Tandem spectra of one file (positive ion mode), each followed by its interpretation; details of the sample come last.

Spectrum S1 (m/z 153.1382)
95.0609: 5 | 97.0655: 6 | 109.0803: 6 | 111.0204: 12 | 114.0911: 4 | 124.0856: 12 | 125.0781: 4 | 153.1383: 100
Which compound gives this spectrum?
Best ion formula, uncertain: C9H17N2+. This scan alone may not settle the call. tR 14.1 min.

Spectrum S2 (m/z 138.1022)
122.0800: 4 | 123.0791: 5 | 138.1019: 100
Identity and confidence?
Ion C7H12N3+, likely [M+H]+ of C7H11N3; structure open. This scan alone may not settle the call. Confidence 0.84. tR 14.2 min.
Structure candidates for C7H11N3 [M+H]+, most likely first: 6-ethyl-2-methylpyrimidin-4-amine, CCc1cc(N)nc(C)n1 (0.07); 4-ethylidene-2,6-dimethyl-1H-1,3,5-triazine, CC=C1N=C(C)NC(C)=N1 (0.04); none of these (0.89)

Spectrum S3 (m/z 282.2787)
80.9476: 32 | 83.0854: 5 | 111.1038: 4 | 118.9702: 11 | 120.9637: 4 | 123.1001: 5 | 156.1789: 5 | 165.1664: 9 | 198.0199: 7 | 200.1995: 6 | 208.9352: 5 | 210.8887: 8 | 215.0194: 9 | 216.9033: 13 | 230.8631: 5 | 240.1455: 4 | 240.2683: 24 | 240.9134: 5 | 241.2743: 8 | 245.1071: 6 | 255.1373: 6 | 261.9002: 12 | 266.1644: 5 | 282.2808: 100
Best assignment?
Best ion formula, uncertain: C18H36NO+. This scan alone may not settle the call. tR 14.2 min.

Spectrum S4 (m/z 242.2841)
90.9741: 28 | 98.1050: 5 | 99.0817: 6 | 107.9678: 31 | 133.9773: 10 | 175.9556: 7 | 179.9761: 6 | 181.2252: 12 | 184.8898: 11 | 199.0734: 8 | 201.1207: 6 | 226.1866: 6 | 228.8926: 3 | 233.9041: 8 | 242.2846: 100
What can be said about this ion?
Best ion formula, uncertain: C16H36N+. tR 14.2 min.

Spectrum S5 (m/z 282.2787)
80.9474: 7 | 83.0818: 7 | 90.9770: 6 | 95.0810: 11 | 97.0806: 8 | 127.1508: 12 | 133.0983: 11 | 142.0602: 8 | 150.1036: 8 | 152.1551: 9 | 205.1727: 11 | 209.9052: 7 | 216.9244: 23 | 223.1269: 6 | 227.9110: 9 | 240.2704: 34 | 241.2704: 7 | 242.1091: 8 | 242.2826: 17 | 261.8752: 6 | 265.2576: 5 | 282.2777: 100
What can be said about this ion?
Best ion formula, uncertain: C18H36NO+. tR 14.2 min.

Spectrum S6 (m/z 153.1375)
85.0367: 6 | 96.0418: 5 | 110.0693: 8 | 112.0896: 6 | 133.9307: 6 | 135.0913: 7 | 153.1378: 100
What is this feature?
Best ion formula, uncertain: C9H17N2+. This scan alone may not settle the call. tR 14.2 min.

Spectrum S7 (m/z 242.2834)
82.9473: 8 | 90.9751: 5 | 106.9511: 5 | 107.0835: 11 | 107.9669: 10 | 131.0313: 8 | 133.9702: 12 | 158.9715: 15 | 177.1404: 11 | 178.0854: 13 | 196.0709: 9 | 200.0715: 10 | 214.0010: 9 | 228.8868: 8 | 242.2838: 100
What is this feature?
Best ion formula, uncertain: C16H36N+. This scan alone may not settle the call. tR 14.2 min.

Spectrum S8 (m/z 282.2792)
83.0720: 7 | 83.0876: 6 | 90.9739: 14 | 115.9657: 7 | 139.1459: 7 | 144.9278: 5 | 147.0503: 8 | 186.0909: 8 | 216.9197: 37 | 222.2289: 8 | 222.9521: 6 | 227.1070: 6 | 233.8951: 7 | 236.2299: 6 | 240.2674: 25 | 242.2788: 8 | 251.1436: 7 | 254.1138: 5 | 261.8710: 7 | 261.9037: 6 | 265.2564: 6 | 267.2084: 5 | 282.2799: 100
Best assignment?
Best ion formula, uncertain: C18H36NO+. This scan alone may not settle the call. tR 14.2 min.

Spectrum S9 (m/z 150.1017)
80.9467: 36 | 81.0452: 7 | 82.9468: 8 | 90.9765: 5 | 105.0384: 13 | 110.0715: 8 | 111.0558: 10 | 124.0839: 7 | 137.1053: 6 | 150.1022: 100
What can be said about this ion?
Best ion formula, uncertain: C8H12N3+. This scan alone may not settle the call. tR 14.2 min.

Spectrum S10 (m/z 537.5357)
281.2959: 15 C18H37N2+ | 282.2784: 100 C18H36NO+ | 283.2818: 17 | 299.3053: 18 C18H39N2O+ | 300.3083: 5 | 537.5355: 53 precursor
What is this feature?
[M+H]+ of C34H68N2O2; a weak lead is N-[2-(hexadecanoylamino)ethyl]hexadecanamide, CCCCCCCCCCCCCCCC(=O)NCCNC(=O)CCCCCCCCCCCCCCC or something close to it. Likely class: Fatty Acyls. Confidence 0.68. tR 14.3 min.
Structure candidates for C34H68N2O2 [M+H]+, most likely first: N-[2-(hexadecanoylamino)ethyl]hexadecanamide, CCCCCCCCCCCCCCCC(=O)NCCNC(=O)CCCCCCCCCCCCCCC (0.68); none of these (0.32)

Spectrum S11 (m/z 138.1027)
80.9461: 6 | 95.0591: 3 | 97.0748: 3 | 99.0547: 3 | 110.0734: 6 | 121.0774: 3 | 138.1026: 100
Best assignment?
Best ion formula, uncertain: C7H12N3+. tR 14.3 min.

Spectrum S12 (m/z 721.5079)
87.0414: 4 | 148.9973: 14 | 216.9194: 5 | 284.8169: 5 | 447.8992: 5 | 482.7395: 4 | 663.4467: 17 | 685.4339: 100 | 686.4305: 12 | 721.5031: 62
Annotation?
Best ion formula, uncertain: C44H70N2O4P+. This ion alone may not settle the call. Much of the strong signal is not assigned to this ion. tR 14.3 min.

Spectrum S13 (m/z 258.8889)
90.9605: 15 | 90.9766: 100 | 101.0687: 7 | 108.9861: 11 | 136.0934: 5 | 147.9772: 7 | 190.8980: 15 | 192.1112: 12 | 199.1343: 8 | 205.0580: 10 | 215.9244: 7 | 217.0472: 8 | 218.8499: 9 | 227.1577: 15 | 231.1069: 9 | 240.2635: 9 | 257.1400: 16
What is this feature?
Likely salt cluster ion: CH5O4Cl2Na3K+. This scan alone may not settle the call. Confidence 0.94. tR 14.3 min.

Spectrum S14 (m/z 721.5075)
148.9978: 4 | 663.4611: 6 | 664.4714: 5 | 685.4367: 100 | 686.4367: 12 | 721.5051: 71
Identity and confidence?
Best ion formula, uncertain: C44H70N2O4P+. This ion alone may not settle the call. Much of the strong signal is not assigned to this ion. tR 14.3 min.

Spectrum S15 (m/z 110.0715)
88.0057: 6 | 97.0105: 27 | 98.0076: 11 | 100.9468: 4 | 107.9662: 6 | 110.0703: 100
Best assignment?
Ion C5H8N3+, likely [M+H]+ of C5H7N3; structure open. tR 14.4 min.

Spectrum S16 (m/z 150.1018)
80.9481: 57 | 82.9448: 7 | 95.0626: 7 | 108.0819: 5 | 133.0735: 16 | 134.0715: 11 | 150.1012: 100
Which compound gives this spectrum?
Best ion formula, uncertain: C8H12N3+. tR 14.4 min.

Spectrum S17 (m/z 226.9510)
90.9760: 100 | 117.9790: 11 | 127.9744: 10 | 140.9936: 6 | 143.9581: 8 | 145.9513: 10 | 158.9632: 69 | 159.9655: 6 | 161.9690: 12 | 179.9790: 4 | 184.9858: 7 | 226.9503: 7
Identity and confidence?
Likely inorganic or metal-containing ion. Confidence 0.80. tR 14.4 min.

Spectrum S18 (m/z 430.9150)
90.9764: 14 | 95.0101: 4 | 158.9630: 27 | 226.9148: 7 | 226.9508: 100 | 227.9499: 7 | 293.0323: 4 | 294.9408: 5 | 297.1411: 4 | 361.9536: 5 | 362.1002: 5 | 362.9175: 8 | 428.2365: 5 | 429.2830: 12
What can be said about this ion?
Likely inorganic or metal-containing ion. Confidence 0.80. tR 14.4 min.

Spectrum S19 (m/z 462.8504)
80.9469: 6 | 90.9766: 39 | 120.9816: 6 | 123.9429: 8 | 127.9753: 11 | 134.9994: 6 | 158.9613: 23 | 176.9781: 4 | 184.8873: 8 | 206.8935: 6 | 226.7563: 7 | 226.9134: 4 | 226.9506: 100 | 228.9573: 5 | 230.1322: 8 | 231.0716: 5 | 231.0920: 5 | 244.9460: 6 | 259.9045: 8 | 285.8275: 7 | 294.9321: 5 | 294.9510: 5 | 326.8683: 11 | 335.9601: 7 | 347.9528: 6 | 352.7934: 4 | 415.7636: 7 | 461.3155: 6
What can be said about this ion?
Likely inorganic or metal-containing ion. This scan alone may not settle the call. Confidence 0.66. tR 14.4 min.

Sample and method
Sample origin: Citrus sinensis
Instrument: maXis 4G
Preparation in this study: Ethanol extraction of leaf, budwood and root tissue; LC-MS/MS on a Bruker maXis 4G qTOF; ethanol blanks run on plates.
Genotype: rootstock Sour Orange
Disease rating: 1.5
Setting: orchard grove
Extract: ethanol
Health: Survivor
Strain: Parson Brown scion
Material: Leaf
Study: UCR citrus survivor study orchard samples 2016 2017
